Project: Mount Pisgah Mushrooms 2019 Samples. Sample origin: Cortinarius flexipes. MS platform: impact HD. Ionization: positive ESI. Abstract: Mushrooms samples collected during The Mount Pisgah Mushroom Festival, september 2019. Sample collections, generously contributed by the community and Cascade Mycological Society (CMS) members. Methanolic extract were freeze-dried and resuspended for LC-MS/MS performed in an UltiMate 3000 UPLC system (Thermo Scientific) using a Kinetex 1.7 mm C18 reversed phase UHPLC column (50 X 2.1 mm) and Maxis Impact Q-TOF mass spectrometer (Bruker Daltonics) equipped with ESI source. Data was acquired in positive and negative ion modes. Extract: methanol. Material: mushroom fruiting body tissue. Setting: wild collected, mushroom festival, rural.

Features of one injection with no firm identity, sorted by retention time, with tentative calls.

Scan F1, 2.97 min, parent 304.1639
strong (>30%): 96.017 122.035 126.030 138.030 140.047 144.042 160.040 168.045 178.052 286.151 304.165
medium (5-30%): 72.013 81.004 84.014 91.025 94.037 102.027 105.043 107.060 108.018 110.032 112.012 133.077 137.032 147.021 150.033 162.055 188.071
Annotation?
Fragments with one fitting formula: 107.060 C6H7N2+.

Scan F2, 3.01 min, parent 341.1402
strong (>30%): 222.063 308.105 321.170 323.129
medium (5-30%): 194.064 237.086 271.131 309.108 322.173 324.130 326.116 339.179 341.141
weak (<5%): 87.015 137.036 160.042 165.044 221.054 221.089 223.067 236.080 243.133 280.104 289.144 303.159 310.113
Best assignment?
Best ion formula, uncertain: C20H21O5+.
Peaks: 308.105 C19H16O4+•; 323.129 C20H19O4+ loss of H2O; 341.141 C20H21O5+ (precursor)

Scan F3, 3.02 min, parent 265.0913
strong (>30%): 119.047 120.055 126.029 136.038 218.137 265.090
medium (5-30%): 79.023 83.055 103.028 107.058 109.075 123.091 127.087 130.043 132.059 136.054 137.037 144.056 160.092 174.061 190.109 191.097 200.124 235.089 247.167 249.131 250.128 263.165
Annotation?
Fragments with one fitting formula: 127.087 C6H11N2O+, 123.091 C7H11N2+, 120.055 C6H6N3+.
